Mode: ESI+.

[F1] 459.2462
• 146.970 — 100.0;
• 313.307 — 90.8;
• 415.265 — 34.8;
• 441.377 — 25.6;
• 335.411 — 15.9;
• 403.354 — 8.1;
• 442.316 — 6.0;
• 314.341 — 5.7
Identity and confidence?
Ion formula probably C21H41NaO7P+. This scan alone may not settle the call. RT = 457 s

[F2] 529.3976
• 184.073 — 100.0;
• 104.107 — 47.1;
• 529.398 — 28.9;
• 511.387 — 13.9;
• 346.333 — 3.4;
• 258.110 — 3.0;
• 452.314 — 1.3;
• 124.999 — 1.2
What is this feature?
Neutral losses: H2O to 511.387. Ranked ion formulas (unconfirmed): C32H53N2O4+ (89% of fragment height); C25H58N2O7P+ (100% of fragment height). If right, neutral C32H52N2O4, [M+H]+. Assuming C32H53N2O4+: assigned ions: 511.387 C32H51N2O3+, 104.107 C5H14NO+. RT = 463 s

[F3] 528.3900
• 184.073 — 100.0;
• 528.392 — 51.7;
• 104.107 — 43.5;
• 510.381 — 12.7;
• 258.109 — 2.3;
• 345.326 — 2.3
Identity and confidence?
Neutral losses: H2O to 510.381. Fragments with one fitting formula: 104.107 C5H14NO+. Possible markers: 104.107 (choline). Ranked ion formulas (unconfirmed): C28H55N3O4P+ (94% of fragment height). RT = 466 s

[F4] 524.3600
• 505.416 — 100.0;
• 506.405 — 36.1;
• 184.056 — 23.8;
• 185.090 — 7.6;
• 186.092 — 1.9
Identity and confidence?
The ion is C26H53NO7P+. What was isolated is the M+2 isotope of that ion. RT = 467 s

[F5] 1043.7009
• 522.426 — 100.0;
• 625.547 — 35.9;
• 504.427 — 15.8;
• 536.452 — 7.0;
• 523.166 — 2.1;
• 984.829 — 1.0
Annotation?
The ion is C52H105N2O14P2+. This scan alone may not settle the call. Much of the strong signal is not assigned to this ion. RT = 470 s

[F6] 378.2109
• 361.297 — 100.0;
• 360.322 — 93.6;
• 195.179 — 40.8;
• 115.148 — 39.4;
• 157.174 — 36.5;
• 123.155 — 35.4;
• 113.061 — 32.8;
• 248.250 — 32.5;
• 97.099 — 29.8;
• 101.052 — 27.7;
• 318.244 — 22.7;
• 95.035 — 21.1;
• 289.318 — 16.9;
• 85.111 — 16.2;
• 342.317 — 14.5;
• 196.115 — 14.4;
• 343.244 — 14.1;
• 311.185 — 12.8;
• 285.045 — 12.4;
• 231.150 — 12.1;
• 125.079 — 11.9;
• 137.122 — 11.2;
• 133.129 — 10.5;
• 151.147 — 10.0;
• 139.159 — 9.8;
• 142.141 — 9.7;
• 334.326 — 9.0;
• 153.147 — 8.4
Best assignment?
Fragments with one fitting formula: 115.148 C8H19+, 95.035 C3H3N4+. RT = 473 s

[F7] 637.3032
• 581.241 — 100.0 C29H43O8P2+ loss of C4H8;
• 525.179 — 37.5 C25H35O8P2+ loss of C8H16;
• 393.085 — 16.0 C15H23O8P2+;
• 637.304 — 13.1 C33H51O8P2+ precursor;
• 337.023 — 6.4 C11H15O8P2+;
• 469.117 — 4.2 C21H27O8P2+ loss of C12H24;
• 239.046 — 1.4;
• 147.117 — 1.2;
• 295.109 — 1.1
What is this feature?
Ion formula probably C33H51O8P2+. Another ion of the same compound would help confirm this. RT = 475 s

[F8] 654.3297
• 581.241 — 100.0 C29H43O8P2+ loss of C4H11N;
• 598.268 — 61.0 C29H46NO8P2+ loss of C4H8;
• 637.304 — 59.8 C33H51O8P2+ loss of NH3;
• 369.181 — 58.0 C19H30O5P+;
• 654.330 — 57.7 C33H54NO8P2+ precursor;
• 525.178 — 24.9 C25H35O8P2+ loss of C8H19N;
• 542.205 — 17.2 C25H38NO8P2+ loss of C8H16;
• 313.118 — 9.9 C15H22O5P+;
• 393.084 — 7.4 C15H23O8P2+;
• 181.027 — 5.5;
• 283.107 — 4.7;
• 368.196 — 3.9;
• 401.402 — 2.6;
• 295.114 — 2.6;
• 322.686 — 2.5;
• 113.897 — 2.4;
• 616.134 — 2.3;
• 374.139 — 2.1;
• 342.337 — 2.1
What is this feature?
Ion formula probably C33H54NO8P2+. This scan alone may not settle the call. RT = 475 s

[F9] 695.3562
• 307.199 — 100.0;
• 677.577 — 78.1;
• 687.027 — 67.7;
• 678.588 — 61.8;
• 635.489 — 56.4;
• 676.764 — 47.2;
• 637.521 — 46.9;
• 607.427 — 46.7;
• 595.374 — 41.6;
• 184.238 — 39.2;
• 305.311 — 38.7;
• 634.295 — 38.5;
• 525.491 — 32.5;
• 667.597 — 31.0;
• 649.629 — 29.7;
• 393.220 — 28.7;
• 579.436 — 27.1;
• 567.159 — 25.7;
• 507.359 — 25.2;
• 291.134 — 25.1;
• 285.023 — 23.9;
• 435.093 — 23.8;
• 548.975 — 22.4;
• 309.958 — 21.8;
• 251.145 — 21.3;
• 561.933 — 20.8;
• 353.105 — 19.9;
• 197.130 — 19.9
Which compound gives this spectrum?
Ion formula probably C35H57N2O8P2+. Another ion of the same compound would help confirm this. RT = 485 s

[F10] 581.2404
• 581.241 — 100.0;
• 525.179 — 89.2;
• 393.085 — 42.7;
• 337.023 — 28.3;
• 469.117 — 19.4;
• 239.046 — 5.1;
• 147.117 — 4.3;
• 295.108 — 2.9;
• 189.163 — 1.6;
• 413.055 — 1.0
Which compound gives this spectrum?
Neutral losses: C4H8 to 525.179. Ranked ion formulas (unconfirmed): C29H43O8P2+ (100% of fragment height). RT = 487 s

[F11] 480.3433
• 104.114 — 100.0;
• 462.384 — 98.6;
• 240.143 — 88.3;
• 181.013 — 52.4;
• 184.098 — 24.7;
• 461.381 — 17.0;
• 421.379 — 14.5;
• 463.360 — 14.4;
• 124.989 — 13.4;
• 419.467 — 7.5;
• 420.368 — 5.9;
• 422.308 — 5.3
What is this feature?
Ion formula probably C24H51NO6P+. This scan alone may not settle the call. RT = 492 s

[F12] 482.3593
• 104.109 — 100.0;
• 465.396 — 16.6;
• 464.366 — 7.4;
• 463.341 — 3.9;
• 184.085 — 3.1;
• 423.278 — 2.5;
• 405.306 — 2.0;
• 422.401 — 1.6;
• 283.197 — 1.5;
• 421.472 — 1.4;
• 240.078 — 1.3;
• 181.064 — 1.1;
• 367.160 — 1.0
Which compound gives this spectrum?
The ion is C24H53NO6P+. This scan alone may not settle the call. Much of the strong signal is not assigned to this ion. RT = 495 s

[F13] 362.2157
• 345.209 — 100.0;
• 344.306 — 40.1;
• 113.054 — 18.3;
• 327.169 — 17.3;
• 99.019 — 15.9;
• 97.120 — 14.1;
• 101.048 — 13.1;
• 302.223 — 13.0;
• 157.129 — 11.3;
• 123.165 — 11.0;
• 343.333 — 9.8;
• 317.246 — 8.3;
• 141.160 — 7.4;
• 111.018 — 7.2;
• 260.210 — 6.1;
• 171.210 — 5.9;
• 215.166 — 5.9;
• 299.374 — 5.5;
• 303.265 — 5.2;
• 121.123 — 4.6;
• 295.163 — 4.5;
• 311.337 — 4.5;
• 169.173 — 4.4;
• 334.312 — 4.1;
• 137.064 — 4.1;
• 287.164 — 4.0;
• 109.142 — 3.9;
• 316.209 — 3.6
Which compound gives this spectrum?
The ion is C17H32NO7+. This scan alone may not settle the call. Much of the strong signal is not assigned to this ion. RT = 505 s

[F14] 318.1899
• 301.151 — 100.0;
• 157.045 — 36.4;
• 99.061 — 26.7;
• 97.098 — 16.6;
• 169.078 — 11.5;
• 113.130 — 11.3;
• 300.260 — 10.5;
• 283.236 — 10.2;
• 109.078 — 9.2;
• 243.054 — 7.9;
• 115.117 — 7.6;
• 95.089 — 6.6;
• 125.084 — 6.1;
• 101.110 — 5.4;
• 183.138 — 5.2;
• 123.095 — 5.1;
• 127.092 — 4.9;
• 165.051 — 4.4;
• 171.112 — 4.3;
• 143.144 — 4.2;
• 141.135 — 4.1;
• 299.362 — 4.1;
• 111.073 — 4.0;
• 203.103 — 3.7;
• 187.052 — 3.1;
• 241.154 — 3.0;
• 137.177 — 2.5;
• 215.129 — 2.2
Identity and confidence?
The ion is C15H28NO6+. This scan alone may not settle the call. Much of the strong signal is not assigned to this ion. RT = 506 s

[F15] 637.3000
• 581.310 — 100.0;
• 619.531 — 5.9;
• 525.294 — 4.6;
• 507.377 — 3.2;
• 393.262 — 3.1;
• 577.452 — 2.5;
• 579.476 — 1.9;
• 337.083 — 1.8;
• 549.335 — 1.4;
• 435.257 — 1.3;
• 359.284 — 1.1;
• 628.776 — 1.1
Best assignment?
Ion formula probably C33H51O8P2+. This scan alone may not settle the call. RT = 515 s

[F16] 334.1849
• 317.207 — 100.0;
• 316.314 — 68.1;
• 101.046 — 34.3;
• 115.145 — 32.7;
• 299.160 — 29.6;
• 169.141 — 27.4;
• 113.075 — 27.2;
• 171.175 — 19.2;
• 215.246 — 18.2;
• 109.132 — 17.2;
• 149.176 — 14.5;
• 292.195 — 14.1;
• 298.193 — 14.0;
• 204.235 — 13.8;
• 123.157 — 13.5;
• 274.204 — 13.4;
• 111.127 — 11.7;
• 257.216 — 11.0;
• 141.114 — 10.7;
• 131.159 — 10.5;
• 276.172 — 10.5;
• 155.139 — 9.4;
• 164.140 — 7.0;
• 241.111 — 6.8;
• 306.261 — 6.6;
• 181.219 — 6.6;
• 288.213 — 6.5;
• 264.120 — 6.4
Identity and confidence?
The ion is C15H28NO7+. This scan alone may not settle the call. Much of the strong signal is not assigned to this ion. RT = 520 s

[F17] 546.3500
• 146.981 — 100.0 C2H5NaO4P+;
• 487.278 — 93.5 C23H45NaO7P+ loss of C3H9N;
• 341.304 — 66.9 C21H41O3+;
• 546.352 — 18.3 C26H54NNaO7P+ precursor;
• 363.286 — 3.5;
• 104.107 — 2.3;
• 285.278 — 1.5
Annotation?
Probably LPC 18:0, C26H54NO7P, as [M+Na]+. RT = 526 s

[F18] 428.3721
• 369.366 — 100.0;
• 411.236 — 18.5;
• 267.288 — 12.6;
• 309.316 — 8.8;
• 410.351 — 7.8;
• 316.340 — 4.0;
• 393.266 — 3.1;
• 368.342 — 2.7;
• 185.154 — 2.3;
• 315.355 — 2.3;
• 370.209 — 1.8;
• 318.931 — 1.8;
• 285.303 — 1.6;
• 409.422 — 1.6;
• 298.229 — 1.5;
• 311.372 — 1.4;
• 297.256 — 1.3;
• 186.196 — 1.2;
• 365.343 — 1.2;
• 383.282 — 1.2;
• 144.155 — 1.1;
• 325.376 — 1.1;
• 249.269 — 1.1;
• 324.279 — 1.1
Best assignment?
Ion formula probably C25H50NO4+. RT = 528 s

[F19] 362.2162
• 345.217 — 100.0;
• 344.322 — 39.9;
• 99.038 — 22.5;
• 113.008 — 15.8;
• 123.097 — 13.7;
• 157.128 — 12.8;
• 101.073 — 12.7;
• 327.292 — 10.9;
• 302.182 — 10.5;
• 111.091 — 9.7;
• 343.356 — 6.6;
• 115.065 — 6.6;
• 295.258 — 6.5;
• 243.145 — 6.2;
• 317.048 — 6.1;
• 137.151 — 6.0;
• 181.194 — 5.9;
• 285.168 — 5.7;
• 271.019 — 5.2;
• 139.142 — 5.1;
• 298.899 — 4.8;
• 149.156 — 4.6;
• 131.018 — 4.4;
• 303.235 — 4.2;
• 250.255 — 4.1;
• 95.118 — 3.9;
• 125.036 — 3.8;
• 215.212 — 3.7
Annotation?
The ion is C17H32NO7+. This scan alone may not settle the call. RT = 531 s

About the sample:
Source: Homo sapiens
Acquired on: LTQ Velos ETD
Study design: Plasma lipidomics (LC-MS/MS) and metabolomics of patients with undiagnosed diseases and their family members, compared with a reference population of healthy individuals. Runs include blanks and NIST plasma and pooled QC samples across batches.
Method: LC-MS/MS lipidomics, positive mode
Material: blood plasma
Data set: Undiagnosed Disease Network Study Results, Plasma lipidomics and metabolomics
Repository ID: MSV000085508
